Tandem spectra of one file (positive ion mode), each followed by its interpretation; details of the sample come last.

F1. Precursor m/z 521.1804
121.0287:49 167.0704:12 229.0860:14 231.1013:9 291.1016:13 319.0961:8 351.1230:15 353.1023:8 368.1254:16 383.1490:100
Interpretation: Likely formula C29H28O9 ([M+H]+, ion C29H29O9+). RT = 5.1 min.
Assigned peaks: 383.1490: C22H23O6+; 368.1254: C21H20O6+•; 353.1023: C20H17O6+; 351.1230: C21H19O5+; 291.1016: C19H15O3+; 231.1013: C14H15O3+; 229.0860: C14H13O3+; 167.0704: C9H11O3+; 121.0287: C7H5O2+

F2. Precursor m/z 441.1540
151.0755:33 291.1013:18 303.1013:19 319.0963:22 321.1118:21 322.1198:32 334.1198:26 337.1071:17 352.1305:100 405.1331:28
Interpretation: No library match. No formula scored well. Neutral losses: 2 H2O to 405.1331. RT = 4.9 min

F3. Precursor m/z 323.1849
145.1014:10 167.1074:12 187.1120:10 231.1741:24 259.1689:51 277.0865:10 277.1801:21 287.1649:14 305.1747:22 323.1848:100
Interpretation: Likely formula C18H26O5 ([M+H]+, ion C18H27O5+). RT = 4.7 min.
Assigned peaks: 323.1848: C18H27O5+ precursor; 305.1747: C18H25O4+ loss of H2O; 287.1649: C18H23O3+ loss of 2 H2O; 277.1801: C17H25O3+ loss of CH2O2; 259.1689: C17H23O2+ loss of CH2O2 + H2O; 231.1741: C16H23O+ loss of C2H4O4; 187.1120: C13H15O+; 167.1074: C10H15O2+; 145.1014: C11H13+

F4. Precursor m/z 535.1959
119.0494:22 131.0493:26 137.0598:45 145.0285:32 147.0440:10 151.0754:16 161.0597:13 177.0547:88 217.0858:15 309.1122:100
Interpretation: Likely formula C30H30O9 ([M+H]+, ion C30H31O9+). RT = 4.7 min.
Candidates for C30H30O9 [M+H]+, with the chance of each: 0.17 COC(=O)C=Cc1ccc(OC(CO)C(Oc2ccc(C=CC(=O)OC)cc2)c2ccc(O)c(OC)c2)cc1; 0.83 something else
Assigned peaks: 309.1122: C19H17O4+; 217.0858: C13H13O3+; 177.0547: C10H9O3+; 161.0597: C10H9O2+; 151.0754: C9H11O2+; 147.0440: C9H7O2+; 145.0285: C9H5O2+; 137.0598: C8H9O2+; 131.0493: C9H7O+; 119.0494: C8H7O+

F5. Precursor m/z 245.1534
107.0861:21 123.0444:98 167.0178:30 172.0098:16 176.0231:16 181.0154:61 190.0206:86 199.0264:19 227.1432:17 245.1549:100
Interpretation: Ion formula probably C16H21O2+. RT = 4.7 min

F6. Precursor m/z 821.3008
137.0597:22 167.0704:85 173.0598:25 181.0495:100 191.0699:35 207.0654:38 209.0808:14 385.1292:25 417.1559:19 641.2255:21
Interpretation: Ion formula probably C43H49O16+. RT = 4.7 min.
Assigned peaks: 641.2255: C33H37O13+; 417.1559: C22H25O8+; 385.1292: C21H21O7+; 209.0808: C11H13O4+; 207.0654: C11H11O4+; 191.0699: C11H11O3+; 181.0495: C9H9O4+; 173.0598: C11H9O2+; 167.0704: C9H11O3+; 137.0597: C8H9O2+

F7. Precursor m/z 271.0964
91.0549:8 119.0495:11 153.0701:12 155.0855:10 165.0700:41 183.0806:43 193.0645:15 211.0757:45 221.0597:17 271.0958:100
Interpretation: [M+H]+ of C16H14O4; a weak lead is COc1cc(C=Cc2ccc(O)c(C=O)c2)ccc1O or something close to it. Likely class: Stilbenes. RT = 4.8 min.
Candidates for C16H14O4 [M+H]+, with the chance of each: 0.12 COc1cc(C=Cc2ccc(O)c(C=O)c2)ccc1O; 0.05 COc1cc(C=Cc2ccc(O)cc2)cc(C=O)c1O (in silico); 0.83 something else
Assigned peaks: 271.0958: C16H15O4+ precursor; 221.0597: C15H9O2+ loss of CH6O2; 211.0757: C14H11O2+ loss of C2H4O2; 193.0645: C14H9O+ loss of C2H6O3; 183.0806: C13H11O+ loss of C3H4O3; 165.0700: C13H9+; 155.0855: C12H11+; 153.0701: C12H9+; 119.0495: C8H7O+; 91.0549: C7H7+

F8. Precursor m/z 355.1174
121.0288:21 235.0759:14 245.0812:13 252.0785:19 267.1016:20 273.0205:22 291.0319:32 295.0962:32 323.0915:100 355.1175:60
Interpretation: Likely formula C20H18O6 ([M+H]+, ion C20H19O6+). RT = 4.6 min.
Candidates for C20H18O6 [M+H]+, with the chance of each: 0.18 3-Hydroxyterphenyllin, COc1cc(-c2ccc(O)cc2)c(OC)c(O)c1-c1ccc(O)c(O)c1; 0.11 COC1=C(c2ccc(O)cc2)C2(CO2)C(OC)(c2ccc(O)cc2)C1=O; 0.71 something else
Assigned peaks: 355.1175: C20H19O6+ precursor; 323.0915: C19H15O5+ loss of CH4O; 295.0962: C18H15O4+ loss of C2H4O2; 267.1016: C17H15O3+ loss of C3H4O3; 252.0785: C16H12O3+•; 245.0812: C14H13O4+; 235.0759: C16H11O2+; 121.0288: C7H5O2+

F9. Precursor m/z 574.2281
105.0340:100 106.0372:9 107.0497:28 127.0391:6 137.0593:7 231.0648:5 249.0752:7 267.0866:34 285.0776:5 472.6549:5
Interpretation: Likely formula C29H32O11 ([M+NH4]+, ion C29H36NO11+). RT = 4.6 min.
Assigned peaks: 267.0866: C13H15O6+; 231.0648: C13H11O4+; 137.0593: C8H9O2+; 127.0391: C6H7O3+; 107.0497: C7H7O+; 105.0340: C7H5O+

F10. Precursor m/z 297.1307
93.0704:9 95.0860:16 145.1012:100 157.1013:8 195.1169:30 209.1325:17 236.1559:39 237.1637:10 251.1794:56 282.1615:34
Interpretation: Ion formula C13H22NaO6+; adduct and structure open. This scan alone may not settle the call. RT = 4.8 min

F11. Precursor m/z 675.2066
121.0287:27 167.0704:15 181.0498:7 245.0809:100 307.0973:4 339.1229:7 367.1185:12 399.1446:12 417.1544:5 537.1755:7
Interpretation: Ion formula probably C36H35O13+. RT = 5.0 min.
Assigned peaks: 537.1755: C29H29O10+; 417.1544: C22H25O8+; 399.1446: C22H23O7+; 367.1185: C21H19O6+; 339.1229: C20H19O5+; 307.0973: C19H15O4+; 245.0809: C14H13O4+; 181.0498: C9H9O4+; 167.0704: C9H11O3+; 121.0287: C7H5O2+

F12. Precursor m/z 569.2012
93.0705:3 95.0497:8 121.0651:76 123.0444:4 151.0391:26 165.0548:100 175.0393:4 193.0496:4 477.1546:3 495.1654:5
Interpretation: Ion formula probably C30H33O11+. RT = 4.5 min.
Assigned peaks: 495.1654: C27H27O9+ loss of C3H6O2; 193.0496: C10H9O4+; 165.0548: C9H9O3+; 151.0391: C8H7O3+; 121.0651: C8H9O+; 95.0497: C6H7O+

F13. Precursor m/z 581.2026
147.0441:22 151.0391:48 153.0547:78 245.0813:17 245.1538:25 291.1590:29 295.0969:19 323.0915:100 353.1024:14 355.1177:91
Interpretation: Ion formula probably C31H33O11+. RT = 4.7 min.
Assigned peaks: 355.1177: C20H19O6+; 353.1024: C20H17O6+; 323.0915: C19H15O5+; 295.0969: C18H15O4+; 291.1590: C17H23O4+; 245.1538: C16H21O2+; 245.0813: C14H13O4+; 153.0547: C8H9O3+; 151.0391: C8H7O3+; 147.0441: C9H7O2+

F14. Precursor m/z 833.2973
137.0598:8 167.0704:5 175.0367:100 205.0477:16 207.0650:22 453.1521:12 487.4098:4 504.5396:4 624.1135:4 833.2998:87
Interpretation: Likely formula C42H50O16 ([M+Na]+, ion C42H50NaO16+). RT = 4.6 min.
Candidates for C42H50O16 [M+Na]+, with the chance of each: 0.22 COc1cc(C(O)C(CO)Oc2c(OC)cc(C3OCC4C(c5cc(OC)c(OC(CO)C(O)c6ccc(O)c(OC)c6)c(OC)c5)OCC34)cc2OC)ccc1O; 0.06 COc1cc(C(O)C(CO)Oc2ccc(C(O)C(CO)Oc3c(OC)cc(C4OCC5C(c6cc(OC)c(O)c(OC)c6)OCC45)cc3OC)cc2OC)ccc1O; 0.05 COc1cc(C(O)C(CO)Oc2c(OC)cc(C(O)C(CO)Oc3c(OC)cc(C4Oc5c(OC)cc(C=CCO)cc5C4CO)cc3OC)cc2OC)ccc1O; 0.04 COc1cc(C(O)C(CO)Oc2c(OC)cc(C3OCC4C(c5cc(OC)c(OC(CO)C(O)c6cccc(O)c6OC)c(OC)c5)OCC34)cc2OC)ccc1O; 0.63 something else
Assigned peaks: 833.2998: C42H50NaO16+ precursor; 453.1521: C23H26NaO8+; 207.0650: C11H11O4+; 205.0477: C9H10NaO4+; 175.0367: C8H8NaO3+; 167.0704: C9H11O3+; 137.0598: C8H9O2+

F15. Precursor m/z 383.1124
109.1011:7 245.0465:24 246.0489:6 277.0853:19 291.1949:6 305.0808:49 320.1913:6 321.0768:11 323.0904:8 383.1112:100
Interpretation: Ion formula C21H19O7+; adduct and structure open. RT = 5.0 min

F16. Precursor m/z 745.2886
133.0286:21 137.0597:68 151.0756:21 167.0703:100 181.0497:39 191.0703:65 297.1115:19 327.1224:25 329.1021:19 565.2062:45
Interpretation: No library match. No formula scored well. Low-mass fragments fit 151.0756 C9H11O2+. RT = 4.7 min

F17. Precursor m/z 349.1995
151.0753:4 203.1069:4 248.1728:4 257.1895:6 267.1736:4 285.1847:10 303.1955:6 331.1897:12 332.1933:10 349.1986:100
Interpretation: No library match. No formula scored well. Neutral losses: H2O to 331.1897, CH2O2 to 303.1955, CH2O2 + H2O to 285.1847. RT = 4.9 min

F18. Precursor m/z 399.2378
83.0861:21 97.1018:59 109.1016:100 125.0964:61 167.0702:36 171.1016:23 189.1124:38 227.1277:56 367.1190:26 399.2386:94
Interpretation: Likely formula C21H34O7 ([M+H]+, ion C21H35O7+). RT = 5.1 min.
Assigned peaks: 399.2386: C21H35O7+ precursor; 227.1277: C12H19O4+; 189.1124: C9H17O4+; 171.1016: C9H15O3+; 167.0702: C9H11O3+; 125.0964: C8H13O+; 109.1016: C8H13+; 97.1018: C7H13+; 83.0861: C6H11+

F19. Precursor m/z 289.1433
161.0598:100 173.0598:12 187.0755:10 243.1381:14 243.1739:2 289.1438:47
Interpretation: [M+H]+ of C17H20O4; best candidate, uncertain: CC1(C(=O)O)CCCC2(C)c3ccc(O)cc3C(=O)CC12. Likely class: Prenol lipids. RT = 4.8 min.
Candidates for C17H20O4 [M+H]+, with the chance of each: 0.66 CC1(C(=O)O)CCCC2(C)c3ccc(O)cc3C(=O)CC12; 0.03 CC1(C(=O)O)CCCC2(C)c3cc(O)ccc3C(=O)CC12 (in silico); 0.31 something else
Assigned peaks: 289.1438: C17H21O4+ precursor; 243.1381: C16H19O2+ loss of CH2O2; 187.0755: C12H11O2+; 173.0598: C11H9O2+; 161.0598: C10H9O2+

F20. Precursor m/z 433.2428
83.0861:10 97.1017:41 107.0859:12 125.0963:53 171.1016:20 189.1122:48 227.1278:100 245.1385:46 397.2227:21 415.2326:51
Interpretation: Likely magnesium adduct ion: MgC18H39N3O5S+. RT = 5.0 min

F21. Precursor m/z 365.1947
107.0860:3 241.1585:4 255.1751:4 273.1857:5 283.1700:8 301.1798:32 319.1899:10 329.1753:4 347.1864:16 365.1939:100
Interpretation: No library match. No formula scored well. Neutral losses: 2 H2O to 329.1753, CH2O2 to 319.1899, CH2O2 + H2O to 301.1798. Low-mass fragments fit 107.0860 C8H11+. RT = 4.5 min

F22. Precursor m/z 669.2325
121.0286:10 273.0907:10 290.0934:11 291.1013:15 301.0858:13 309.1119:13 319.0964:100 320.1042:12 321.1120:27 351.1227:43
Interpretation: Ion formula probably C38H37O11+. RT = 4.9 min.
Assigned peaks: 351.1227: C21H19O5+; 321.1120: C20H17O4+; 320.1042: C20H16O4+•; 319.0964: C20H15O4+; 309.1119: C19H17O4+; 301.0858: C20H13O3+; 291.1013: C19H15O3+; 290.0934: C19H14O3+•; 273.0907: C19H13O2+; 121.0286: C7H5O2+

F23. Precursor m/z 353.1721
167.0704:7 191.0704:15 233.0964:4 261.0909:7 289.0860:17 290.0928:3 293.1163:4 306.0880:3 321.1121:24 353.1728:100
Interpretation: Ion formula C20H26NaO4+; adduct and structure open. Another ion of the same compound would help confirm this. RT = 4.9 min

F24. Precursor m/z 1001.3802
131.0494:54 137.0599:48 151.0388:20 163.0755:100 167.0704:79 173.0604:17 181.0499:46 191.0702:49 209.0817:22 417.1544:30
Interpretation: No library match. No formula scored well. Low-mass fragments fit 151.0388 C8H7O3+, 137.0599 C8H9O2+. RT = 4.7 min

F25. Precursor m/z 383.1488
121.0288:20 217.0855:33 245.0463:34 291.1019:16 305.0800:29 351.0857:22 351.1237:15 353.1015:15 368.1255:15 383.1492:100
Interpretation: Ion formula C22H23O6+; adduct and structure open. RT = 5.0 min.
Assigned peaks: 383.1492: C22H23O6+ precursor; 368.1255: C21H20O6+•; 351.1237: C21H19O5+ loss of CH4O; 291.1019: C19H15O3+ loss of C3H8O3; 217.0855: C13H13O3+; 121.0288: C7H5O2+

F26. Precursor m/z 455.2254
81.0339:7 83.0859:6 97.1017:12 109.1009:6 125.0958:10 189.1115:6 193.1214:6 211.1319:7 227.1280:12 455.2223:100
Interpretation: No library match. No formula scored well. Low-mass fragments fit 97.1017 C7H13+, 83.0859 C6H11+, 81.0339 C5H5O+. RT = 5.0 min

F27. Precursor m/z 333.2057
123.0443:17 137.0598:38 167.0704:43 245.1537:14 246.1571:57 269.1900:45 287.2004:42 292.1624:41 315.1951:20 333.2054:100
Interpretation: Likely formula C20H28O4 ([M+H]+, ion C20H29O4+). RT = 4.7 min.
Assigned peaks: 333.2054: C20H29O4+ precursor; 287.2004: C19H27O2+ loss of CH2O2; 269.1900: C19H25O+ loss of CH2O2 + H2O; 245.1537: C16H21O2+ loss of C4H8O2; 167.0704: C9H11O3+; 137.0598: C8H9O2+; 123.0443: C7H7O2+

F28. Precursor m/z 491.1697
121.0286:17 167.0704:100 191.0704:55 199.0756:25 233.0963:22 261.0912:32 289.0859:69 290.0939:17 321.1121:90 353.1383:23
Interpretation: Likely formula C28H26O8 ([M+H]+, ion C28H27O8+). Likely class: 2-arylbenzofuran flavonoids. RT = 4.9 min.
Assigned peaks: 353.1383: C21H21O5+; 321.1121: C20H17O4+; 290.0939: C19H14O3+•; 289.0859: C19H13O3+; 261.0912: C18H13O2+; 233.0963: C17H13O+; 199.0756: C13H11O2+; 191.0704: C11H11O3+; 167.0704: C9H11O3+; 121.0286: C7H5O2+

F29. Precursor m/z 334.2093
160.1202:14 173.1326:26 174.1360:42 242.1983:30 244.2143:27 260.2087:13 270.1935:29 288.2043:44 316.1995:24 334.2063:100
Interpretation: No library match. No formula scored well. Neutral losses: H2O to 316.1995, CH2O2 to 288.2043, CH2O2 + H2O to 270.1935, C2H2O3 to 260.2087. RT = 5.2 min

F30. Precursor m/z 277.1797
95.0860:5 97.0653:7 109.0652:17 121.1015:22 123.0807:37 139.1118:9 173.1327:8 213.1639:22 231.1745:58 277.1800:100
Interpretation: [M+H]+ of C17H24O3; best candidate, uncertain: 13-Keto-8(14)-Podocarpen-18-oic acid, CC1(C(=O)O)CCCC2(C)C3CCC(=O)C=C3CCC12. RT = 4.8 min.
Candidates for C17H24O3 [M+H]+, with the chance of each: 0.61 13-Keto-8(14)-Podocarpen-18-oic acid, CC1(C(=O)O)CCCC2(C)C3CCC(=O)C=C3CCC12; 0.04 CC1(C(=O)O)CCC2C(CCC3=CC(=O)CCC32C)C1; 0.03 CC(C)=C1CC(C)(C(=O)O)C23CCCC12CC(=O)CC3; 0.32 something else
Assigned peaks: 277.1800: C17H25O3+ precursor; 231.1745: C16H23O+ loss of CH2O2; 213.1639: C16H21+ loss of CH2O2 + H2O; 173.1327: C13H17+; 139.1118: C9H15O+; 123.0807: C8H11O+; 121.1015: C9H13+; 109.0652: C7H9O+; 97.0653: C6H9O+; 95.0860: C7H11+

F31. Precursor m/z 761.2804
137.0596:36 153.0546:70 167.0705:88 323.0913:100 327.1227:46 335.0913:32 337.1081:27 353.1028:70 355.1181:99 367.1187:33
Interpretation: Likely formula C41H44O14 ([M+H]+, ion C41H45O14+). RT = 4.5 min.
Assigned peaks: 367.1187: C21H19O6+; 355.1181: C20H19O6+; 353.1028: C20H17O6+; 337.1081: C20H17O5+; 335.0913: C20H15O5+; 327.1227: C19H19O5+; 323.0913: C19H15O5+; 167.0705: C9H11O3+; 153.0546: C8H9O3+; 137.0596: C8H9O2+

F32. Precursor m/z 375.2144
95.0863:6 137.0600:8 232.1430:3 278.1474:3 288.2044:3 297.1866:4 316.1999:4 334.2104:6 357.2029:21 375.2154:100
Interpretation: Likely formula C20H32O5 ([M+Na]+, ion C20H32NaO5+). RT = 4.8 min

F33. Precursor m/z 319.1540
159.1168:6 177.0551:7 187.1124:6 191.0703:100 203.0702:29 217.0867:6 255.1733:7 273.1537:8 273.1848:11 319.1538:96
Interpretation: Likely formula C18H22O5 ([M+H]+, ion C18H23O5+). RT = 5.1 min.
Assigned peaks: 319.1538: C18H23O5+ precursor; 217.0867: C13H13O3+; 203.0702: C12H11O3+; 191.0703: C11H11O3+; 187.1124: C13H15O+; 177.0551: C10H9O3+; 159.1168: C12H15+

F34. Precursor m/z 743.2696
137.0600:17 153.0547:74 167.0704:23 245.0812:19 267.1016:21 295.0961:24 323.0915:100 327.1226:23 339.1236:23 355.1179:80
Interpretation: Ion formula probably C41H43O13+. Another ion of the same compound would help confirm this. RT = 4.6 min.
Assigned peaks: 355.1179: C20H19O6+; 339.1236: C20H19O5+; 327.1226: C19H19O5+; 323.0915: C19H15O5+; 295.0961: C18H15O4+; 267.1016: C17H15O3+; 245.0812: C14H13O4+; 167.0704: C9H11O3+; 153.0547: C8H9O3+; 137.0600: C8H9O2+

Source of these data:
Species: Mus musculus
Mass spectrometer: Q Exactive
Sample: method: C18 reverse phase, ESI positive, Q Exactive, microflow; material: feces; extract: methanol-water (4:1)
Project: 09182020 Mouse diet study microflow
Accession: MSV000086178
